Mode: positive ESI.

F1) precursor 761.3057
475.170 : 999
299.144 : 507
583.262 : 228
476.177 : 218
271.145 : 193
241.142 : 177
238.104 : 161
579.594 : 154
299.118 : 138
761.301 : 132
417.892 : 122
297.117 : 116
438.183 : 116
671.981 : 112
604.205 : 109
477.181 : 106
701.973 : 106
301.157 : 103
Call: Ion C39H45N4O12+, likely [M+H]+ of C39H44N4O12; structure open. Likely class: Tetrapyrroles and derivatives. A better scan would help confirm this. Retention 296 s.
Chance of each structure for C39H44N4O12 [M+H]+: Bilirubin glucuronide, C=CC1=C(C)C(=Cc2[nH]c(Cc3[nH]c(C=C4NC(=O)C(C)=C4C=C)c(C)c3CCC(=O)O)c(CCC(=O)OC3OC(C(=O)O)C(O)C(O)C3O)c2C)NC1=O (0.17); mono(glucosyluronic acid)bilirubin, C=CC1=C(C)C(=Cc2[nH]c(Cc3[nH]c(C=C4NC(=O)C(C)=C4C=C)c(C)c3CCC(=O)OC3OC(C(=O)O)C(O)C(O)C3O)c(CCC(=O)O)c2C)NC1=O (0.10); C=CC1=C(C)C(=Cc2[nH]c(Cc3[nH]c(C=C4NC(=O)C(C)=C4C=C)c(C)c3CCC(=O)O)c(CCC(=O)OC3C(O)OC(C(=O)O)C(O)C3O)c2C)NC1=O (0.03); C=CC1=C(C)C(=CC2=NC(Cc3[nH]c(C=C4NC(=O)C(C)=C4C=C)c(C)c3CCC(=O)OC3OC(C(=O)O)C(O)C(O)C3O)C(CCC(=O)O)=C2C)NC1=O (0.03); none of these (0.67)
Peak assignments: 761.301: precursor; 476.177: C20H30NO12+; 438.183: C27H24N3O3+; 297.117: C11H21O9+; 271.145: C16H19N2O2+; 238.104: C7H16N3O6+

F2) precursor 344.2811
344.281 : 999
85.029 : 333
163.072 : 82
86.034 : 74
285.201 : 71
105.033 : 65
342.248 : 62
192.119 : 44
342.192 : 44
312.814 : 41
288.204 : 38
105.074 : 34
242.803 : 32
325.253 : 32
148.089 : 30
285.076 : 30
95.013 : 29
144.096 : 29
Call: The ion is C19H38NO4+. Retention 297 s.

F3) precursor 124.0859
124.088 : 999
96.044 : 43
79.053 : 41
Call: Best ion formula, uncertain: C6H10N3+. A better scan would help confirm this. Retention 299 s.

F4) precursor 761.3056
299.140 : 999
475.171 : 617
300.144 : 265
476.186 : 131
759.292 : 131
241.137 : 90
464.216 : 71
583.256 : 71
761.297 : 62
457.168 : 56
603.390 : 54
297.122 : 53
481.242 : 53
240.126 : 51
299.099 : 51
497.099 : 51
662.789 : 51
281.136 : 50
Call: Best ion formula, uncertain: C39H45N4O12+. Retention 300 s.
Chance of each structure for C39H44N4O12 [M+H]+: Bilirubin glucuronide, C=CC1=C(C)C(=Cc2[nH]c(Cc3[nH]c(C=C4NC(=O)C(C)=C4C=C)c(C)c3CCC(=O)O)c(CCC(=O)OC3OC(C(=O)O)C(O)C(O)C3O)c2C)NC1=O (0.22); mono(glucosyluronic acid)bilirubin, C=CC1=C(C)C(=Cc2[nH]c(Cc3[nH]c(C=C4NC(=O)C(C)=C4C=C)c(C)c3CCC(=O)OC3OC(C(=O)O)C(O)C(O)C3O)c(CCC(=O)O)c2C)NC1=O (0.14); C=CC1=C(C)C(=Cc2[nH]c(Cc3[nH]c(C=C4NC(=O)C(C)=C4C=C)c(C)c3CCC(=O)O)c(CCC(=O)OC3C(O)OC(C(=O)O)C(O)C3O)c2C)NC1=O (0.05); C=CC1=C(C)C(=CC2=NC(Cc3[nH]c(C=C4NC(=O)C(C)=C4C=C)c(C)c3CCC(=O)OC3OC(C(=O)O)C(O)C(O)C3O)C(CCC(=O)O)=C2C)NC1=O (0.04); C=CC1=C(C)C(=Cc2[nH]c(Cc3[nH]c(C=C4NC(=O)C(C)=C4C=C)c(C)c3CCC(=O)OC3C(O)C(O)OC(C(=O)O)C3O)c(CCC(=O)O)c2C)NC1=O (0.03); none of these (0.52)
Peak assignments: 497.099: C27H17N2O8+; 475.171: C23H27N2O9+; 299.140: C17H19N2O3+; 297.122: C17H17N2O3+

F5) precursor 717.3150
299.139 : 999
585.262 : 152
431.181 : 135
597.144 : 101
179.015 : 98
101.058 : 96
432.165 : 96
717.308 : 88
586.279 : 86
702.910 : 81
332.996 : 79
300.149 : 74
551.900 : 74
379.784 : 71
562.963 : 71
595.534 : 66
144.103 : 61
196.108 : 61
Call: Best ion formula, uncertain: C38H45N4O10+. A better scan would help confirm this. Retention 305 s.
Chance of each structure for C38H44N4O10 [M+H]+: C=CC1=C(C)C(=Cc2[nH]c(Cc3[nH]c(C=C4NC(=O)C(C)=C4C=C)c(C)c3CCC(=O)O)c(CCC(=O)OC3OCC(O)C(O)C3O)c2C)NC1=O (0.25); none of these (0.75)
Peak assignments: 717.308: precursor; 585.262: C34H37N2O7+; 300.149: C20H18N3+; 299.139: C17H19N2O3+; 196.108: C9H14N3O2+

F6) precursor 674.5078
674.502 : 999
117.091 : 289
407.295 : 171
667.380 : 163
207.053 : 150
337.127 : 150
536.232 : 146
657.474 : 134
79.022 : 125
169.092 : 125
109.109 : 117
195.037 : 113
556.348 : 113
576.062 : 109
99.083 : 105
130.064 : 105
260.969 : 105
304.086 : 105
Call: Best ion formula, uncertain: C33H72NO12+. A better scan would help confirm this. Retention 307 s.

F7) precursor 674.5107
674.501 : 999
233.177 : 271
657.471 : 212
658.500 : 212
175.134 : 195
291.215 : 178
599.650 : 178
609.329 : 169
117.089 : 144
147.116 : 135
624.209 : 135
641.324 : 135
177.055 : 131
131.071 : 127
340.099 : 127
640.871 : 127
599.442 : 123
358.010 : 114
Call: Best ion formula, uncertain: C33H72NO12+. A better scan would help confirm this. Retention 308 s.

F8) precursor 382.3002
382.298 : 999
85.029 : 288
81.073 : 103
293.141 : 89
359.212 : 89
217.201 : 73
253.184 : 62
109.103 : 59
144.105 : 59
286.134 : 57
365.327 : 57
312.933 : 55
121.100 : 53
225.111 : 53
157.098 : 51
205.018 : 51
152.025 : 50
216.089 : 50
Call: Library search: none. No formula scored well. By mass alone: 85.029 C4H5O2+. Retention 308 s.

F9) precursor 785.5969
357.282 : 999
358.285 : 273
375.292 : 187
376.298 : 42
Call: The ion is C48H81O8+. Retention 312 s.

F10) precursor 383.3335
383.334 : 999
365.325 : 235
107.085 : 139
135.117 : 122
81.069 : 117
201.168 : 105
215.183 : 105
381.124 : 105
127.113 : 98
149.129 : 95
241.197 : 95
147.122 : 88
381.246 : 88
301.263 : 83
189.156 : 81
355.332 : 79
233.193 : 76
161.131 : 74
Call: The ion is C27H43O+. A better scan would help confirm this. Retention 316 s.

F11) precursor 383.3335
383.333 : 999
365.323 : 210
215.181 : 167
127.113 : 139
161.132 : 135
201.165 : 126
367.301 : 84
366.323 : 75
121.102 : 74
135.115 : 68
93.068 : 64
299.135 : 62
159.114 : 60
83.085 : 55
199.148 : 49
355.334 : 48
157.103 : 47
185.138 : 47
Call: Best ion formula, uncertain: C27H43O+. Retention 316 s.

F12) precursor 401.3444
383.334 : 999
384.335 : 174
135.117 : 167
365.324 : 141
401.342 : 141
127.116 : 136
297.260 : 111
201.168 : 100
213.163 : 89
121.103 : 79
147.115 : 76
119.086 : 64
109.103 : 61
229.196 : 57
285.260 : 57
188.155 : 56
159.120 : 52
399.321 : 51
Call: Best ion formula, uncertain: C27H45O2+. Retention 317 s.
Chance of each structure for C27H44O2 [M+H]+: alfacalcidol, C=C1C(=CC=C2CCCC3(C)C2CCC3C(C)CCCC(C)C)CC(O)CC1O (0.25); cholesta-5,7-dien-3beta,25-diol, CC(CCCC(C)(C)O)C1CCC2C3=CC=C4CC(O)CCC4(C)C3CCC21C (0.12); 3beta-hydroxy-5-cholesten-26-al, CC(C=O)CCCC(C)C1CCC2C3CC=C4CC(O)CCC4(C)C3CCC12C (0.10); 25-epoxycholesterol, CC(CCC1OC1(C)C)C1CCC2C3CC=C4CC(O)CCC4(C)C3CCC12C (0.08); none of these (0.45)
Peak assignments: 401.342: precursor; 383.334: C27H43O+; 297.260: C22H33+; 285.260: C21H33+; 229.196: C17H25+; 213.163: C16H21+; 135.117: C10H15+; 119.086: C9H11+

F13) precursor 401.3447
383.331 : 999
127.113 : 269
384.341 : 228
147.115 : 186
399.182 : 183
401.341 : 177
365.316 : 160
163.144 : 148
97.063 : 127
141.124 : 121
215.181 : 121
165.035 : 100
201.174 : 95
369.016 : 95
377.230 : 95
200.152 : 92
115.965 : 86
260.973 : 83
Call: The ion is C27H45O2+. A better scan would help confirm this. Retention 317 s.
Chance of each structure: alfacalcidol, C=C1C(=CC=C2CCCC3(C)C2CCC3C(C)CCCC(C)C)CC(O)CC1O as [M+H]+ (0.30); 24S,25-dihydroxycholesterol, CC(CCC(O)C(C)(C)O)C1CCC2C3CC=C4CC(O)CCC4(C)C3CCC12C as [M+H-H2O]+ (0.10); 3beta-hydroxy-5-cholesten-26-al, CC(C=O)CCCC(C)C1CCC2C3CC=C4CC(O)CCC4(C)C3CCC12C as [M+H]+ (0.09); 25-epoxycholesterol, CC(CCC1OC1(C)C)C1CCC2C3CC=C4CC(O)CCC4(C)C3CCC12C as [M+H]+ (0.07); none of these (0.44)
Peak assignments: 401.341: precursor; 383.331: C27H43O+; 215.181: C16H23+

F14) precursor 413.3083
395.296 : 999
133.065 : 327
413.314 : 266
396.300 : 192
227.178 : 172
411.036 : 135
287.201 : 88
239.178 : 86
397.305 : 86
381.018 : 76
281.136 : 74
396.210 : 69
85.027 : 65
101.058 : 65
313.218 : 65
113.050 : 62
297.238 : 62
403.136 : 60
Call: The ion is C27H41O3+. A better scan would help confirm this. Retention 321 s.
Peak assignments: 395.296: C27H39O2+; 313.218: C21H29O2+; 287.201: C19H27O2+; 239.178: C18H23+; 227.178: C17H23+; 133.065: C9H9O+; 101.058: C5H9O2+

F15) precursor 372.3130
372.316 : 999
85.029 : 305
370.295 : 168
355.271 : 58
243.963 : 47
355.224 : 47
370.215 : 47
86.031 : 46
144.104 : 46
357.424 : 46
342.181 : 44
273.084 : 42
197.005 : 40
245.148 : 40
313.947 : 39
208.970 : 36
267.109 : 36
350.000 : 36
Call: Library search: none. Tentative formulas, best first: C21H42NO4+, score 0.09. By mass alone: 85.029 C4H5O2+. Retention 336 s.

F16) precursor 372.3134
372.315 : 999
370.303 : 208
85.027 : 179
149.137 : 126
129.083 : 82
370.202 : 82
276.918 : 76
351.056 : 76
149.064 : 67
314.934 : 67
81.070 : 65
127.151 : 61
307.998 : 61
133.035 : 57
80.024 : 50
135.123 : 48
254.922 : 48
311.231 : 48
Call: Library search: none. No formula scored well. By mass alone: 81.070 C6H9+, 80.024 C3H2N3+. Retention 337 s.

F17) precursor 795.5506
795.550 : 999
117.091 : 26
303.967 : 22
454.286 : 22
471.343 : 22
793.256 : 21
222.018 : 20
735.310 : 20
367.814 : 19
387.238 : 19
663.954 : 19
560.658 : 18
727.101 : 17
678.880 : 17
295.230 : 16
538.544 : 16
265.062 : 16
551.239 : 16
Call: Best ion formula, uncertain: C39H80NaO14+. This ion alone may not settle the call. Retention 340 s.

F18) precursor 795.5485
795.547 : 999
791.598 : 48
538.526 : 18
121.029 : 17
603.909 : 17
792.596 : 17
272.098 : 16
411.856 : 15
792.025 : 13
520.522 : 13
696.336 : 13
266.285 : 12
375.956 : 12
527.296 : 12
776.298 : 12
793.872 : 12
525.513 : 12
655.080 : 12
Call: Best ion formula, uncertain: C39H80NaO14+. This ion alone may not settle the call. Retention 340 s.

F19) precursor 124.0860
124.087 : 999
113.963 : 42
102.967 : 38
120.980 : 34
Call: Best ion formula, uncertain: C6H10N3+. A better scan would help confirm this. Retention 343 s.

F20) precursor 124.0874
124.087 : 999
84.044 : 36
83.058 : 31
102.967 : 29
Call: Best ion formula, uncertain: C6H10N3+. A better scan would help confirm this. Retention 349 s.

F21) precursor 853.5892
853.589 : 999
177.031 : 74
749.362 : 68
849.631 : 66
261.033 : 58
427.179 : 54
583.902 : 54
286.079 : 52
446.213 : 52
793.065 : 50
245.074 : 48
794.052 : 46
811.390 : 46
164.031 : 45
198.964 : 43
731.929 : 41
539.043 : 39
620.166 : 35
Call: Best ion formula, uncertain: C42H86NaO15+. This ion alone may not settle the call. Retention 354 s.

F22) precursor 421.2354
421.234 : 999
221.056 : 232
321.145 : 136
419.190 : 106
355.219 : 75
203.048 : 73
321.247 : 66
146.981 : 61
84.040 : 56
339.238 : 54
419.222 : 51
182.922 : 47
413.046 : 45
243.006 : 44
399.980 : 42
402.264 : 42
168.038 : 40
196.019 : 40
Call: Best ion formula, uncertain: C18H39NaO7P+. Retention 356 s.

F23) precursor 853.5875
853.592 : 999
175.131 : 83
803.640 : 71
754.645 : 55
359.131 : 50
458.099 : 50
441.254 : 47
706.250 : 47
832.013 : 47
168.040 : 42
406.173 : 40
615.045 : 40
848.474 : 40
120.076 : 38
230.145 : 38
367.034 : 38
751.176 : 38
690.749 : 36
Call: The ion is C42H86NaO15+. This ion alone may not settle the call. Retention 356 s.

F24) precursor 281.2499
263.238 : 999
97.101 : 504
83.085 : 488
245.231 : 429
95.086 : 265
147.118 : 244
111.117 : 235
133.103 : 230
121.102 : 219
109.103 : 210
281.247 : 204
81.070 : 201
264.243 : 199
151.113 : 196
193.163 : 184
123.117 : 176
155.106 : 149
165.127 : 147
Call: A weak lead: FA 18:2, C18H32O2, [M+H]+. Retention 357 s.
Peak assignments: 281.247: precursor; 263.238: C18H31O+; 165.127: C11H17O+; 155.106: C9H15O2+; 151.113: C10H15O+; 147.118: C11H15+; 123.117: C9H15+; 121.102: C9H13+; 111.117: C8H15+; 97.101: C7H13+; 95.086: C7H11+; 83.085: C6H11+; 81.070: C6H9+

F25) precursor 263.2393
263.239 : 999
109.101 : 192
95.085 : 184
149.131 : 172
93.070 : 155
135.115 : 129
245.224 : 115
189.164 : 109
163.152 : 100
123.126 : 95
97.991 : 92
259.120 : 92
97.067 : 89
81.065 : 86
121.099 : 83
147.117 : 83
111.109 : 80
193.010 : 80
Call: The ion is C18H31O+. A better scan would help confirm this. Retention 357 s.

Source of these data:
Organism or sample type: Homo sapiens
Acquired on: impact
Preparation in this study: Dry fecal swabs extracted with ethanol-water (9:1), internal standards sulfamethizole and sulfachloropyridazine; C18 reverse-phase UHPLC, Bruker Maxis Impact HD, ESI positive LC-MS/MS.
Material: feces
Extract: ethanol-water (9:1)
Method: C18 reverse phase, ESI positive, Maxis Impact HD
Time: day 2
Clinical group: healthy
Study: Malawi Legume Study
Accession: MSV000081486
